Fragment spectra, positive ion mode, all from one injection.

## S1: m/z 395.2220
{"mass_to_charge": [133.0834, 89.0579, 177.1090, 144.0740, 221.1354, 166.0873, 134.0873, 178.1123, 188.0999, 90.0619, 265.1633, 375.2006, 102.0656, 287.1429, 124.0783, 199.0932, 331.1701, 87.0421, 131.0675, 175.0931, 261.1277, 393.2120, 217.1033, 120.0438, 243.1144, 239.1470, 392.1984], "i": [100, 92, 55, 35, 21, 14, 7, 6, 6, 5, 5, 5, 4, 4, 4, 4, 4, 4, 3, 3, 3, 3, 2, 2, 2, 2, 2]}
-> Likely magnesium adduct ion: MgC18H33N3O5+. Estimated probability 0.52. tR 228 s.

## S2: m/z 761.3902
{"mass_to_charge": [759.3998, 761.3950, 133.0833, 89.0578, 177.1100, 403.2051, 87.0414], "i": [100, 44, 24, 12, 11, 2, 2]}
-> Ion formula probably C32H66KO17+. This ion alone may not settle the call. Some main peaks are unassigned, so the spectrum may be mixed. tR 229 s.

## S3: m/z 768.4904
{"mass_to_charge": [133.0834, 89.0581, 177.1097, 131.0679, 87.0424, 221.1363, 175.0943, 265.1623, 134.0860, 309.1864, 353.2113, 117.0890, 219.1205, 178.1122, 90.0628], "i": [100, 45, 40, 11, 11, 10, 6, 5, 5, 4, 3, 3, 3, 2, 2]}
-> C34H74NO17+; most likely C34H70O17 as [M+NH4]+. No structure assigned. Some main peaks are unassigned, so the spectrum may be mixed. tR 229 s.

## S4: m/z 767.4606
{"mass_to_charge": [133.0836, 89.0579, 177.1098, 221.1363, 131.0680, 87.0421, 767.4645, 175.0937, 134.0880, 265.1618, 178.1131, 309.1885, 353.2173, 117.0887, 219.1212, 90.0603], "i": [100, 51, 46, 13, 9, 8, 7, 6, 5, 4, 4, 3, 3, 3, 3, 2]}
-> Ion formula C34H71O18+; adduct and structure open. Some main peaks are unassigned, so the spectrum may be mixed. tR 230 s.

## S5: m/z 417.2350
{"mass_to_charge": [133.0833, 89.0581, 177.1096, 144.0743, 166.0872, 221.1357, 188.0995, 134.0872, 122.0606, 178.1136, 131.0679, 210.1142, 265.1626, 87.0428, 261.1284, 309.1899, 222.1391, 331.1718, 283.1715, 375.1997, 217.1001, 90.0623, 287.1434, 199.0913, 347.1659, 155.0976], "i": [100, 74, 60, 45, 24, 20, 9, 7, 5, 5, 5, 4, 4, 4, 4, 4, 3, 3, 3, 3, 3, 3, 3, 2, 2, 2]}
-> Likely magnesium adduct ion: MgC13H37N4O9+. Estimated probability 0.59. tR 231 s.

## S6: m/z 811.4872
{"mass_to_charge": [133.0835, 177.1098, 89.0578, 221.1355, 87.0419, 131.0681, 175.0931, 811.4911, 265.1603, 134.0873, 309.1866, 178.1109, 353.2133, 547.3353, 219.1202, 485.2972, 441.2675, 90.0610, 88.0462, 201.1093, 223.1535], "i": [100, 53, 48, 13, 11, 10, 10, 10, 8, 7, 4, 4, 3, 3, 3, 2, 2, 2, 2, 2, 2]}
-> Ion formula probably C36H75O19+. This ion alone may not settle the call. Some main peaks are unassigned, so the spectrum may be mixed. tR 233 s.

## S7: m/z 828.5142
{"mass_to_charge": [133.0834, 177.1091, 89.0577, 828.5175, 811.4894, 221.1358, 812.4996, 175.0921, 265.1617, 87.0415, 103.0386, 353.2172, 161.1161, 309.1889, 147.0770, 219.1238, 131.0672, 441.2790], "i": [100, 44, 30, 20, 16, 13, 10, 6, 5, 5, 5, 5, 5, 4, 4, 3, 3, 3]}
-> Ion formula probably C36H78NO19+. This scan alone may not settle the call. Some main peaks are unassigned, so the spectrum may be mixed. tR 234 s.

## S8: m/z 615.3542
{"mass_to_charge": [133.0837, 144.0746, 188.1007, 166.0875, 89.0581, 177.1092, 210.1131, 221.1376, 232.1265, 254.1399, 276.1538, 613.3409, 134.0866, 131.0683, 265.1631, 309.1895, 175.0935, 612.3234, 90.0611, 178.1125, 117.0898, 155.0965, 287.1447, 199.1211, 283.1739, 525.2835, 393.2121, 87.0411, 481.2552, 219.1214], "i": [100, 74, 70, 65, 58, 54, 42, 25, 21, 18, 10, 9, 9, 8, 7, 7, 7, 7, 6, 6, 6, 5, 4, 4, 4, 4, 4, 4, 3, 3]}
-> Ion formula C33H52NaO9+; adduct and structure open. This ion alone may not settle the call. Some main peaks are unassigned, so the spectrum may be mixed. tR 251 s.

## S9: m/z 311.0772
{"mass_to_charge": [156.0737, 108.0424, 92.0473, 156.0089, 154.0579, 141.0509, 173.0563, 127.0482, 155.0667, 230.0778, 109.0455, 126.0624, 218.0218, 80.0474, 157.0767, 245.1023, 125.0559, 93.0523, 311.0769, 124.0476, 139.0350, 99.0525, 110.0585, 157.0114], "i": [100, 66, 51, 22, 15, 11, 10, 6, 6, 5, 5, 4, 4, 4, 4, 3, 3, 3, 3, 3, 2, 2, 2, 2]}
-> Likely Sulfadimethoxine, COc1cc(NS(=O)(=O)c2ccc(N)cc2)nc(OC)n1 (C12H14N4O4S, [M+H]+). Likely class: Benzene and substituted derivatives. Estimated probability 0.77. tR 261 s.
Candidates for C12H14N4O4S [M+H]+, with the chance of each: Sulfadimethoxine, COc1cc(NS(=O)(=O)c2ccc(N)cc2)nc(OC)n1, p=0.77; sulphamoprine, COc1cc(OC)nc(NS(=O)(=O)c2ccc(N)cc2)n1, p=0.09; Sulfadoxine, COc1ncnc(NS(=O)(=O)c2ccc(N)cc2)c1OC, p=0.05; none of these, p=0.09
Peak assignments: 173.0563 C6H9N2O4+ (C6H6N2S lost); 311.0769 precursor

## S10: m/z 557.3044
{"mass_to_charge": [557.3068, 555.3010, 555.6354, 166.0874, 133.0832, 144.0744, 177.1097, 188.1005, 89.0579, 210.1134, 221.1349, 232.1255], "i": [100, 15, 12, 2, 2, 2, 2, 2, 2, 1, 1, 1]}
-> Ion formula probably C30H46NaO8+. tR 263 s.

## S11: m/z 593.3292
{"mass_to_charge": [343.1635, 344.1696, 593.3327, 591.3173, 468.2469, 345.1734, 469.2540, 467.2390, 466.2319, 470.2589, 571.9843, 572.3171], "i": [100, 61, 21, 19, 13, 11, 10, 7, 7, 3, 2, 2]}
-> Ion formula probably C33H45N4O6+. This scan alone may not settle the call. Estimated probability 0.70. tR 265 s.
Peak assignments: 467.2390 C28H35O6+ (C5H10N4 lost); 468.2469 C26H34N3O5+ (C7H11NO lost); 469.2540 C28H37O6+ (C5H8N4 lost); 593.3327 precursor

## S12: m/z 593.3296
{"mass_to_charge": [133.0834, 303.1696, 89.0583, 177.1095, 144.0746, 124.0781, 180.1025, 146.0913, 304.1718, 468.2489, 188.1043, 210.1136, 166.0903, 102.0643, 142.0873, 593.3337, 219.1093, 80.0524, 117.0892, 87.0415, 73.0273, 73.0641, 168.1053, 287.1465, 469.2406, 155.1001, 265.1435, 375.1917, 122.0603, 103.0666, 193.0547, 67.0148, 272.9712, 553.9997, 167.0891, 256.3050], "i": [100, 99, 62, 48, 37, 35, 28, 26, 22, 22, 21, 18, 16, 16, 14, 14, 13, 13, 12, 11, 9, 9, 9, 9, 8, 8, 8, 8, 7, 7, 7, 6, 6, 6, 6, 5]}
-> C33H45N4O6+; most likely C33H44N4O6 as [M+H]+. No structure assigned. Likely class: Tetrapyrroles and derivatives. This scan alone may not settle the call. Estimated probability 0.80. tR 339 s.
Candidates for C33H44N4O6 [M+H]+, with the chance of each: Urobilinogen, CCC1=C(C)C(Cc2[nH]c(Cc3[nH]c(CC4NC(=O)C(C)=C4CC)c(C)c3CCC(=O)O)c(CCC(=O)O)c2C)NC1=O, p=0.45; CCC1=C(C)C(Cc2[nH]c(Cc3[nH]c(CC4NC(=O)C(CC)=C4C)c(C)c3CCC(=O)O)c(CCC(=O)O)c2C)NC1=O, p=0.04; none of these, p=0.51
Peak assignments: 73.0273 C3H5O2+; 73.0641 C4H9O+; 102.0643 C3H8N3O+; 122.0603 C7H8NO+; 142.0873 C7H12NO2+; 146.0913 C5H12N3O2+; 180.1025 C10H14NO2+; 193.0547 C4H9N4O5+; 219.1093 C7H15N4O4+; 287.1465 C14H23O6+; 593.3337 precursor

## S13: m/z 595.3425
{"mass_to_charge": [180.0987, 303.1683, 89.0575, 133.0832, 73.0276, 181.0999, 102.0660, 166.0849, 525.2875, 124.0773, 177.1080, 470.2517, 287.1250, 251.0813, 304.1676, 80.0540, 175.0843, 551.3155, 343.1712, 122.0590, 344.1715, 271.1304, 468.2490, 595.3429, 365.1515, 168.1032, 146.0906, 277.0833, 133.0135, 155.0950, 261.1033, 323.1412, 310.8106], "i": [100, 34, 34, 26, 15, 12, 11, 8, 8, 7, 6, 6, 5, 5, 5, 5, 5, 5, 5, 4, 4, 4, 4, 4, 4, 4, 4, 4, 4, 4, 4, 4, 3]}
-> Ion formula probably C33H45N4O6+. The selected precursor is its M+2 isotope peak. Estimated probability 0.56. tR 340 s.

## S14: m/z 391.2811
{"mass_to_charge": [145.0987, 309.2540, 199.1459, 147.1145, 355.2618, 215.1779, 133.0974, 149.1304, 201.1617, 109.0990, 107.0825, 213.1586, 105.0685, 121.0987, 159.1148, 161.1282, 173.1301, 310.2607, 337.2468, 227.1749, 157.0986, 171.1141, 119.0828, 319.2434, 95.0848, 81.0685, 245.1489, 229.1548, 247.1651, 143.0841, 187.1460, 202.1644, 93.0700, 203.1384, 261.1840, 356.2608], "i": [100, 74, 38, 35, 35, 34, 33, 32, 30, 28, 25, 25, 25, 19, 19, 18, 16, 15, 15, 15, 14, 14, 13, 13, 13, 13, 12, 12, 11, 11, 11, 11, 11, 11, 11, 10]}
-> Tentatively 12-Ketolithocholic acid, CC(CCC(=O)O)C1CCC2C3CCC4CC(O)CCC4(C)C3CC(=O)C12C (C24H38O4, [M+H]+). Some main peaks are unassigned, so the spectrum may be mixed. tR 356 s.

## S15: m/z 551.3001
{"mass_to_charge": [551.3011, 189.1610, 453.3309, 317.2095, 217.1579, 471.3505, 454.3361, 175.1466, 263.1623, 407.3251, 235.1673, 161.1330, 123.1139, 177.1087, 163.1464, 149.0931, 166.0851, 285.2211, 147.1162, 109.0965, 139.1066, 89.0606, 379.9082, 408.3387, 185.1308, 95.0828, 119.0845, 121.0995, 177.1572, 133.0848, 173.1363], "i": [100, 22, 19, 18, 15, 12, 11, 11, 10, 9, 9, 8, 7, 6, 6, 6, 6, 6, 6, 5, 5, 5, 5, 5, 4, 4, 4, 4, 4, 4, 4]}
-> C30H47O7S+; most likely C30H46O7S as [M+H]+. No structure assigned. Likely class: Prenol lipids. Estimated probability 0.92. tR 363 s.
Candidates for C30H46O7S [M+H]+, with the chance of each: CC1(C(=O)O)CCC2(C)CCC3(C)C(=CC(=O)C4C5(C)CCC(OS(=O)(=O)O)C(C)(C)C5CCC43C)C2C1 (in silico), p=0.20; none of these, p=0.80
Peak assignments: 119.0845 C9H11+; 121.0995 C9H13+; 147.1162 C11H15+; 161.1330 C12H17+; 163.1464 C12H19+; 173.1363 C10H21S+; 175.1466 C13H19+; 185.1308 C14H17+; 217.1579 C15H21O+; 235.1673 C15H23O2+; 263.1623 C16H23O3+; 317.2095 C20H29O3+; 453.3309 C30H45O3+ (H2O4S lost); 471.3505 C30H47O4+ (SO3 lost); 551.3011 precursor

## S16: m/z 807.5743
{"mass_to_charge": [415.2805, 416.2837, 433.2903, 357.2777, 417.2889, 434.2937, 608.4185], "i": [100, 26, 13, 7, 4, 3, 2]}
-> Ion formula probably C48H80NaO8+. This scan alone may not settle the call. Estimated probability 0.78. tR 375 s.

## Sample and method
Organism or sample type: Homo sapiens
Acquired on: maXis
Clinical group: Crohn's disease
Material: feces
Study: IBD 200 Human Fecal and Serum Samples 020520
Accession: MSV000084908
